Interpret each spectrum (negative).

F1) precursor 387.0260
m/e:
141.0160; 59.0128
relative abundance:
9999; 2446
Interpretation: Probably not a sample metabolite as such: salt cluster ion, C10H15O10Na4-. (p = 0.86). RT = 12.1 min CE 30.

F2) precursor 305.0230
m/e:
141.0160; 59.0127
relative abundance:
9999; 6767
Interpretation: Probably not a sample metabolite as such: salt cluster ion, C8H12O8Na3-. (p = 0.96). RT = 12.1 min CE 30.

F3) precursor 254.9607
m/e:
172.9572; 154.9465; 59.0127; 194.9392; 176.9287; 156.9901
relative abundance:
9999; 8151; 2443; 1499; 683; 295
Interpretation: Reads as inorganic or metal-containing ion. (p = 0.80) The spectrum may be mixed. RT = 12.1 min CE 30.

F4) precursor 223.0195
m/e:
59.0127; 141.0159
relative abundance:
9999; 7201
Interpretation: Probably not a sample metabolite as such: salt cluster ion, C6H9O6Na2-. (p = 0.97). RT = 12.1 min CE 30.

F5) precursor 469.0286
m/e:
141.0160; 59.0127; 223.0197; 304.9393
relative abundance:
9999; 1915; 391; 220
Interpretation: Probably not a sample metabolite as such: salt cluster ion, C12H18O12Na5-. (p = 0.92). RT = 12.1 min CE 30.

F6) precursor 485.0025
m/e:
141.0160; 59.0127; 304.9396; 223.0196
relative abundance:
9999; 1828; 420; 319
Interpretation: Probably not a sample metabolite as such: salt cluster ion, C12H18O12Na4K-. (p = 0.81). RT = 12.1 min CE 30.

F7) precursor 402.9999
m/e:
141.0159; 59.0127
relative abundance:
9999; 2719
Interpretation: Probably not a sample metabolite as such: salt cluster ion, C8H15O12PNa3-. (p = 0.97). RT = 12.2 min CE 30.

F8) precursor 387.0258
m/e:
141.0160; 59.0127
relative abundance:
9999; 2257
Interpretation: Probably not a sample metabolite as such: salt cluster ion, C10H15O10Na4-. (p = 0.86). RT = 12.2 min CE 30.

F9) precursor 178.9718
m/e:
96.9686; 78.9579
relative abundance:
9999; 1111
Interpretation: Reads as inorganic or metal-containing ion. This scan alone may not settle the call. (p = 0.78). RT = 12.2 min CE 30.

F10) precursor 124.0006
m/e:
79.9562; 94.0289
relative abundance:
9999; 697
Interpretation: Reads as inorganic or metal-containing ion. (p = 0.80). RT = 12.2 min CE 30.

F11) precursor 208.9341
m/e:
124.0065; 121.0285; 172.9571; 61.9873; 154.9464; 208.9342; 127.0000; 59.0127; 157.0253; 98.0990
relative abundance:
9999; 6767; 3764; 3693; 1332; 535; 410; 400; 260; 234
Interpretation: Reads as metal adduct ion. (p = 0.69). RT = 12.5 min CE 30.

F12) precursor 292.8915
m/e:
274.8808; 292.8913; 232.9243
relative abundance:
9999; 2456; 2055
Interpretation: Reads as inorganic or metal-containing ion. This scan alone may not settle the call. (p = 0.78). RT = 12.5 min CE 30.

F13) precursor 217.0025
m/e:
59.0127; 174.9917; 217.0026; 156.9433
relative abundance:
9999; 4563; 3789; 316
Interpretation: Precursor loses C2H2O to 174.9917. Candidate ion formulas, none certain: C4H11O6P2-, score 0.22. RT = 12.6 min CE 30.

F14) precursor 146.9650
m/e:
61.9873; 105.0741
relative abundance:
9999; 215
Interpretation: Reads as inorganic or metal-containing ion. (p = 0.65). RT = 12.8 min CE 30.

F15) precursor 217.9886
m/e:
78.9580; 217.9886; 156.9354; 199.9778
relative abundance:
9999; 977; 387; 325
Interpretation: Reads as inorganic or metal-containing ion. (p = 0.80). RT = 12.8 min CE 30.

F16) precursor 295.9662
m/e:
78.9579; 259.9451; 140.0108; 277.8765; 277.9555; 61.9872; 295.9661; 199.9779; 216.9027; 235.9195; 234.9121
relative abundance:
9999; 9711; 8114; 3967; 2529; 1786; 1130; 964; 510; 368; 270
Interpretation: Reads as inorganic or metal-containing ion. (p = 0.80). RT = 12.8 min CE 30.

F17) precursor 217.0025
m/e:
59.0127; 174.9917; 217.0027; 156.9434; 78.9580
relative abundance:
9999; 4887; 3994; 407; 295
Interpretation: Precursor loses C2H2O to 174.9917. Candidate ion formulas, none certain: C4H11O6P2-, score 0.56. The first would be C4H12O6P2 as [M-H]-. RT = 13.0 min CE 30.

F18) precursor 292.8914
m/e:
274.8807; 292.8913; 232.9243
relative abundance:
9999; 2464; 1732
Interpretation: Reads as inorganic or metal-containing ion. This scan alone may not settle the call. (p = 0.78). RT = 13.0 min CE 30.

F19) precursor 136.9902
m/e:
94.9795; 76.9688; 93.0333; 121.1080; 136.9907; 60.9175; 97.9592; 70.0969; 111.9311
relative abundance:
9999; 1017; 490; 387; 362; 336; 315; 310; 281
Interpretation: Reads as inorganic or metal-containing ion. This scan alone may not settle the call. (p = 0.76). RT = 13.1 min CE 30.

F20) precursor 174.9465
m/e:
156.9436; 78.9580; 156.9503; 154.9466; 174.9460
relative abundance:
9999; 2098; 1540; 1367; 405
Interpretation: Reads as inorganic or metal-containing ion. (p = 0.80) The spectrum may be mixed. RT = 13.3 min CE 30.

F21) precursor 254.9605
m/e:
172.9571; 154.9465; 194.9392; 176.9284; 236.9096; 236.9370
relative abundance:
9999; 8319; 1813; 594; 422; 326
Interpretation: Reads as inorganic or metal-containing ion. (p = 0.80) The spectrum may be mixed. RT = 13.5 min CE 30.

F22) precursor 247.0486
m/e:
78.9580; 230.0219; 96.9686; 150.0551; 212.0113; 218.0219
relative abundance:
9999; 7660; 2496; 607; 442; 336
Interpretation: Fragment formulas: 230.0219 C8H9NO5P-, 212.0113 C8H7NO4P-, 150.0551 C8H8NO2-, 96.9686 H2O4P-, 78.9580 O3P-. Likely pyridoxamine phosphate, Cc1ncc(COP(=O)(O)O)c(CN)c1O (C8H13N2O5P, [M-H]-). Likely class: Pyridines and derivatives. (p = 0.82). RT = 13.5 min CE 30.
Candidates for C8H13N2O5P [M-H]-, with the chance of each: pyridoxamine phosphate, Cc1ncc(COP(=O)(O)O)c(CN)c1O 82%; not listed 18%

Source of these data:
Organism: Mus musculus
Instrument: Thermo Q Exactive HF-X Orbitrap
This injection: method: HILIC negative mode; treatment: fasting 18 h; genotype: hepatic Pptc7 knockout; material: Liver; extract: acetonitrile/methanol/water 4/4/2
Study: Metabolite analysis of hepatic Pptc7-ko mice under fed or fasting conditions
